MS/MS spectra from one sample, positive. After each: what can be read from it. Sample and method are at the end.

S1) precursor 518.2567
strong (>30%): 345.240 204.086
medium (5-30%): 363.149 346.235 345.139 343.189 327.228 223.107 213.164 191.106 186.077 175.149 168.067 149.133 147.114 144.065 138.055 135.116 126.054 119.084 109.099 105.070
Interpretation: Fragments with one fitting formula: 149.133 C11H17+, 135.116 C10H15+, 105.070 C8H9+. Formula: undetermined. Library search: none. Observed at 273 s.

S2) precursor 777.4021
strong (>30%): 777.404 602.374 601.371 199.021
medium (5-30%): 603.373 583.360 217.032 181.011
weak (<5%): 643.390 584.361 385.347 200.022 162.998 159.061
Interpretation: Tentative composition C39H62NaO14+. Class: Steroids and steroid derivatives. Observed at 320 s.
Fragment ions: 777.404: precursor; 385.347: C27H45O+; 162.998: C6H4NaO4+

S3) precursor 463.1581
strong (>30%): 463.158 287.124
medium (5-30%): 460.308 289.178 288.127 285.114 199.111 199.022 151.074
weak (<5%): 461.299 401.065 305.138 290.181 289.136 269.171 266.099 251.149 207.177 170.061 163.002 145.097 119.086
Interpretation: Tentative composition C21H28NaO10+. Observed at 227 s.
Fragment ions: 463.158: precursor; 287.124: C15H20NaO4+; 285.114: C10H21O9+; 251.149: C11H23O6+; 199.111: C14H15O+; 151.074: C9H11O2+

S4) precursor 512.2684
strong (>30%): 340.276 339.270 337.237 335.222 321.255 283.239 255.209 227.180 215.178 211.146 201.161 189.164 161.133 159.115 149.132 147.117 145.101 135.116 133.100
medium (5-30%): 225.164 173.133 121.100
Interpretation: Fragments with one fitting formula: 173.133 C13H17+, 161.133 C12H17+, 149.132 C11H17+, 147.117 C11H15+, 145.101 C11H13+, 135.116 C10H15+. Ranked ion formulas (unconfirmed): C26H42NO7S+, score 0.18. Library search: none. Observed at 289 s.

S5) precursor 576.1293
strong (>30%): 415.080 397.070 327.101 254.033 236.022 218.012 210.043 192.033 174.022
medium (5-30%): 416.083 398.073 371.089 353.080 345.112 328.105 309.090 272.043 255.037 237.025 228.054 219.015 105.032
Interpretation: Ranked ion formulas (unconfirmed): C30H26NO9S+, score 0.10. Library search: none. Observed at 96 s.

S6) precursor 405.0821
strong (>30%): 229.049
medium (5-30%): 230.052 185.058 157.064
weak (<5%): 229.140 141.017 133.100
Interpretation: C19H17O10+; most likely C19H16O10 as [M+H]+. No structure assigned. Class: Organooxygen compounds. Observed at 184 s.
Fragment ions: 229.049: C13H9O4+; 185.058: C12H9O2+; 157.064: C11H9O+
Ranked candidates for C19H16O10 [M+H]+: 0.22 urolithin A 8-O-glucuronide, O=C(O)C1OC(Oc2ccc3c(c2)c(=O)oc2cc(O)ccc23)C(O)C(O)C1O; 0.17 O=C(O)C1OC(Oc2ccc3c(c2)oc(=O)c2cc(O)ccc23)C(O)C(O)C1O; 0.61 none of these

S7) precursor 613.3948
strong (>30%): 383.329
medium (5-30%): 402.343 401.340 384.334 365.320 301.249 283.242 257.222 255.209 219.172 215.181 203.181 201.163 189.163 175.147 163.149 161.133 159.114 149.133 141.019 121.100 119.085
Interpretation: C33H57O10+; most likely C33H56O10 as [M+H]+. No structure assigned. Class: Steroids and steroid derivatives. Observed at 312 s.
Fragment ions: 401.340: C27H45O2+; 383.329: C27H43O+; 301.249: C21H33O+; 283.242: C21H31+; 255.209: C19H27+; 219.172: C15H23O+; 201.163: C15H21+; 189.163: C14H21+; 175.147: C13H19+; 163.149: C12H19+; 161.133: C12H17+; 149.133: C11H17+; 141.019: C6H5O4+; 121.100: C9H13+; 119.085: C9H11+

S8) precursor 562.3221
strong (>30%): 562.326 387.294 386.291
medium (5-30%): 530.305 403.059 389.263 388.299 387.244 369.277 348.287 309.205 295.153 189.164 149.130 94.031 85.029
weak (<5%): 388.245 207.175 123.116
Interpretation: Losses from the precursor: C6H8O6 to 386.291. Fragments with one fitting formula: 85.029 C4H5O2+. Formula: undetermined. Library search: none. Observed at 268 s.

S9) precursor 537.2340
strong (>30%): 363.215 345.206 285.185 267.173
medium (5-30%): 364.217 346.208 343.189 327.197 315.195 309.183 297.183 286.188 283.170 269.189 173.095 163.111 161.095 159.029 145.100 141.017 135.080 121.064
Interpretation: Tentative composition C27H37O11+. Observed at 219 s.
Fragment ions: 363.215: C21H31O5+; 345.206: C21H29O4+; 343.189: C21H27O4+; 327.197: C21H27O3+; 315.195: C20H27O3+; 309.183: C21H25O2+; 297.183: C20H25O2+; 285.185: C19H25O2+; 283.170: C19H23O2+; 269.189: C19H25O+; 267.173: C19H23O+; 173.095: C12H13O+; 163.111: C11H15O+; 161.095: C11H13O+; 159.029: C6H7O5+; 145.100: C11H13+; 141.017: C6H5O4+; 135.080: C9H11O+; 121.064: C8H9O+

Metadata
Species: Homo sapiens
Instrument: maXis
Sample: treatment: after probiotic supplement; method: C18 RP-UHPLC, positive, Bruker maXis Impact; material: urine; clinical group: pregnant
Project: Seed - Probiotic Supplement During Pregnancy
